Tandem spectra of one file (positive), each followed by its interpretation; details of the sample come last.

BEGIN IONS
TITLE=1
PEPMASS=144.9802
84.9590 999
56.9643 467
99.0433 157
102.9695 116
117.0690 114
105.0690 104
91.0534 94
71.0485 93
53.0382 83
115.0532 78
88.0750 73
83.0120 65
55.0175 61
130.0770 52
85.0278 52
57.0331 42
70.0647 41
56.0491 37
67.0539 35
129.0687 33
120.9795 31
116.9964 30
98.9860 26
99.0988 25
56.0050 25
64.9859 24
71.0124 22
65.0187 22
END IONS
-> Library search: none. No confident formula. Precursor loses C2H2O to 102.9695, C2H4O2 to 84.9590. Small ions: 83.0120 C4H3O2+. Eluted at 933 s.

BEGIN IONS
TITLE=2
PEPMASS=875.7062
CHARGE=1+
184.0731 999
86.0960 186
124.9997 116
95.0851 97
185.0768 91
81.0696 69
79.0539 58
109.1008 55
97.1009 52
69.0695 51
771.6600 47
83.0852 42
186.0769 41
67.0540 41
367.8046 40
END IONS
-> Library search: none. No confident formula. Small ions: 109.1008 C8H13+, 95.0851 C7H11+, 86.0960 C5H12N+, 81.0696 C6H9+, 79.0539 C6H7+. Eluted at 936 s.

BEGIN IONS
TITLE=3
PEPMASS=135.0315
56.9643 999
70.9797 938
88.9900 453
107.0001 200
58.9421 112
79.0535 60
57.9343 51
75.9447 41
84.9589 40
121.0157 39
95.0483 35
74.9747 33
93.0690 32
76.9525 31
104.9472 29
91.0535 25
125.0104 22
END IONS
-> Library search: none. No confident formula. Precursor loses C2H4 to 107.0001, C2H6O to 88.9900. Eluted at 980 s.

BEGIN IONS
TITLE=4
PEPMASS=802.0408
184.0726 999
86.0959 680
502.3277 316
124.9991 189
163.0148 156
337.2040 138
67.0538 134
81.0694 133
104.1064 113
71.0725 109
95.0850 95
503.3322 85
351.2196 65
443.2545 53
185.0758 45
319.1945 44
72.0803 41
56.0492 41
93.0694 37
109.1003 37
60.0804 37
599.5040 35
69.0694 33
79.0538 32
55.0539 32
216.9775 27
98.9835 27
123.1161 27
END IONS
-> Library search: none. No confident formula. Small ions: 104.1064 C5H14NO+, 95.0850 C7H11+, 86.0959 C5H12N+, 81.0694 C6H9+, 67.0538 C5H7+. Eluted at 1018 s.

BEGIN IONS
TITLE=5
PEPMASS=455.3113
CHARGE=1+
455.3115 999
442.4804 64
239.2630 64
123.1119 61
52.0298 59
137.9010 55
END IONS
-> Ion formula C27H44NaO4+; adduct and structure open. This ion alone may not settle the call. Eluted at 961 s.

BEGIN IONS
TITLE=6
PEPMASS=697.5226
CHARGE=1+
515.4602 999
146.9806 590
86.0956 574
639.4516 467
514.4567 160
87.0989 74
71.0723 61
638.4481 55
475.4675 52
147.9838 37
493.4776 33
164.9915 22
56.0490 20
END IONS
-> Ion formula C37H75N2NaO6P+; adduct and structure open. Eluted at 940 s.

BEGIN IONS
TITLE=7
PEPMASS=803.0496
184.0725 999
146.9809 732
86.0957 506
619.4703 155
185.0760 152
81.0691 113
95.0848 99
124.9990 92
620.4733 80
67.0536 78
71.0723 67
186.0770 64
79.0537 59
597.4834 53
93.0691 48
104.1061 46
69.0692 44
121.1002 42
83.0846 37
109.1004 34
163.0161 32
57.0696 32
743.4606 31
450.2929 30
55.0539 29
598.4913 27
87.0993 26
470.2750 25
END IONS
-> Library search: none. No confident formula. Small ions: 95.0848 C7H11+, 86.0957 C5H12N+, 81.0691 C6H9+, 79.0537 C6H7+, 67.0536 C5H7+. Eluted at 976 s.

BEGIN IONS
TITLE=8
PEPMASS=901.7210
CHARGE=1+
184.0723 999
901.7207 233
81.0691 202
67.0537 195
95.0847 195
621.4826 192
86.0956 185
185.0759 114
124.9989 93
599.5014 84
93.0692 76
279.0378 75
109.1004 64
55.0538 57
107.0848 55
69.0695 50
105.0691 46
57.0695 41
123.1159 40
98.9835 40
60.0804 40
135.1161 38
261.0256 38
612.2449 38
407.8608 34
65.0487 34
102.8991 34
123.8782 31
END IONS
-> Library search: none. No confident formula. Small ions: 95.0847 C7H11+, 93.0692 C7H9+, 86.0956 C5H12N+, 81.0691 C6H9+, 67.0537 C5H7+. Eluted at 962 s.

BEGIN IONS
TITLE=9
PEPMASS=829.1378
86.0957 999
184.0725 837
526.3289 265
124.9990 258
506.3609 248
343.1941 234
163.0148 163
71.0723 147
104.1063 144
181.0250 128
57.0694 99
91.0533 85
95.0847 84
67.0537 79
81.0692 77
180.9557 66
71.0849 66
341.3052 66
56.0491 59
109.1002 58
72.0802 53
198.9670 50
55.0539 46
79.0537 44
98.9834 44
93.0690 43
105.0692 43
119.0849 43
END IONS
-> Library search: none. No confident formula. Small ions: 104.1063 C5H14NO+, 95.0847 C7H11+, 91.0533 C7H7+, 86.0957 C5H12N+, 57.0694 C4H9+. Eluted at 911 s.

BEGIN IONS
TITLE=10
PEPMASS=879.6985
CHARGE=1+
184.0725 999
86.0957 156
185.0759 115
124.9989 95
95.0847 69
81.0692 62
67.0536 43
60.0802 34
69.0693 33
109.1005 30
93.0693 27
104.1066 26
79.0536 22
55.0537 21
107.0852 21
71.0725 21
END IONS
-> Probably PC O-44:5, C52H96NO7P, as [M+H]+. The selected precursor is its M+1 isotope peak. Eluted at 964 s.

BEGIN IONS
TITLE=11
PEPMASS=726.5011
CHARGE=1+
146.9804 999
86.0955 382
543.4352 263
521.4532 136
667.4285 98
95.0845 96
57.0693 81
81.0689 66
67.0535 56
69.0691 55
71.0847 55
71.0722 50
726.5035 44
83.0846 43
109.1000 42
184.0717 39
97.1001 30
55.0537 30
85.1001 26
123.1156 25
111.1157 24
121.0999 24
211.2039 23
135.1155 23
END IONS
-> [M+Na]+ of PC 30:1, C38H74NO8P. A better scan would help confirm this. Eluted at 960 s.

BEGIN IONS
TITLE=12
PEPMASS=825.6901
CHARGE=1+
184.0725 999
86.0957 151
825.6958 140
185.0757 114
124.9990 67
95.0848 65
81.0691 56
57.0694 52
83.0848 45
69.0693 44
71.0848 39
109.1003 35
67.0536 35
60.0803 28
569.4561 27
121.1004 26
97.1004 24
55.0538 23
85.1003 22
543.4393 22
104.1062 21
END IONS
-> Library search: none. No confident formula. Small ions: 95.0848 C7H11+, 86.0957 C5H12N+, 81.0691 C6H9+, 57.0694 C4H9+. Eluted at 962 s.

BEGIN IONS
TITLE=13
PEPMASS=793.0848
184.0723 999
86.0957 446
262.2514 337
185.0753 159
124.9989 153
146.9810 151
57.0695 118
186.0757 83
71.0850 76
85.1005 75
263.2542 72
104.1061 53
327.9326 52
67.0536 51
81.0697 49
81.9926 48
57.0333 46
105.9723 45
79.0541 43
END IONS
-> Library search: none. No confident formula. Small ions: 104.1061 C5H14NO+, 86.0957 C5H12N+, 85.1005 C6H13+, 71.0850 C5H11+, 57.0695 C4H9+. Eluted at 929 s.

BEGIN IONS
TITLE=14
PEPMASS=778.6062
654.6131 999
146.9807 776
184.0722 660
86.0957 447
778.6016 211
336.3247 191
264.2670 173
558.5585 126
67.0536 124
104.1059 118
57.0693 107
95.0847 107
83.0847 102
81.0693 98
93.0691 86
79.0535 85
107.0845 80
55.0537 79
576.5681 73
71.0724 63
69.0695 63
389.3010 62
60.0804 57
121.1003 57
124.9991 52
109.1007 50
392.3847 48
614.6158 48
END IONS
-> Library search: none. No confident formula. Small ions: 104.1059 C5H14NO+, 95.0847 C7H11+, 86.0957 C5H12N+, 67.0536 C5H7+, 57.0693 C4H9+. Eluted at 985 s.

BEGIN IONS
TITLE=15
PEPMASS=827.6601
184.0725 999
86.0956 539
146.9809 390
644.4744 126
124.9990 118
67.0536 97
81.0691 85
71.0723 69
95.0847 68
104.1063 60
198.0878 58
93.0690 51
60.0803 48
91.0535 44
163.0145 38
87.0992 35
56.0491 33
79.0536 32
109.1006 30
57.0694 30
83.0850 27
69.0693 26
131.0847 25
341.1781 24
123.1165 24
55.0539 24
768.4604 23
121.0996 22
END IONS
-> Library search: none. No confident formula. Small ions: 104.1063 C5H14NO+, 95.0847 C7H11+, 86.0956 C5H12N+, 81.0691 C6H9+, 67.0536 C5H7+. Eluted at 968 s.

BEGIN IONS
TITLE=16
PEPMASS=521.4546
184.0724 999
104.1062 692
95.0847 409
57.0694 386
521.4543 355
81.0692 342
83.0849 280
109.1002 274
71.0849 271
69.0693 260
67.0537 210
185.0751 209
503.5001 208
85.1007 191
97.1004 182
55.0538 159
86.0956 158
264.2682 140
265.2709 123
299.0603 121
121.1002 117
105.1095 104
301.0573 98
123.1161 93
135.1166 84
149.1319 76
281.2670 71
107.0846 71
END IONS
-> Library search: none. No confident formula. Small ions: 104.1062 C5H14NO+, 95.0847 C7H11+, 83.0849 C6H11+, 81.0692 C6H9+, 57.0694 C4H9+. Often a marker: 104.1062 (choline); isomers are possible. Eluted at 1023 s.

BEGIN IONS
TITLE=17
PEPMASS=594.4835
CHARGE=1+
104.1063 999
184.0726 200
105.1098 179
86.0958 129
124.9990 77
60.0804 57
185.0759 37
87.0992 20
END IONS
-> Probably LPC O-24:0, C32H68NO6P, as [M+H]+. Eluted at 998 s.

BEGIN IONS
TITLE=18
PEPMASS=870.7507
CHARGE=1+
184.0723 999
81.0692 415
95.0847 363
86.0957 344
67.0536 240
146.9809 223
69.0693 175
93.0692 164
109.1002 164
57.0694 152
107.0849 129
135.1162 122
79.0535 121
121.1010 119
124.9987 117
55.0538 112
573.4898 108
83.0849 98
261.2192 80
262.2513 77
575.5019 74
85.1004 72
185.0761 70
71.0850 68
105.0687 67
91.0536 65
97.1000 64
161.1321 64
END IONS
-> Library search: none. No confident formula. Small ions: 95.0847 C7H11+, 86.0957 C5H12N+, 81.0692 C6H9+, 69.0693 C5H9+, 67.0536 C5H7+. Eluted at 960 s.

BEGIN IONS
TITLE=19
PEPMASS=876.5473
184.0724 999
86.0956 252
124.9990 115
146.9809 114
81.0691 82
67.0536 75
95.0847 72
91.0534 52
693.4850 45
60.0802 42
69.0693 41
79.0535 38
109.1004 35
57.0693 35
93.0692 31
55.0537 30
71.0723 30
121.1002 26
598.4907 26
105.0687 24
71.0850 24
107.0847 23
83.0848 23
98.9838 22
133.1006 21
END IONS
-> Ion formula probably C50H80NNaO8P+. A better scan would help confirm this. Eluted at 991 s.

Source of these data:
Sample origin: Homo sapiens
Mass spectrometer: Orbitrap Fusion Lumos
Material: plasma (NIST RM 8231 suite)
Group: suite 2 material B
Extract: cold ethanol protein precipitation
Method: C18 HSS T3, positive mode
Project: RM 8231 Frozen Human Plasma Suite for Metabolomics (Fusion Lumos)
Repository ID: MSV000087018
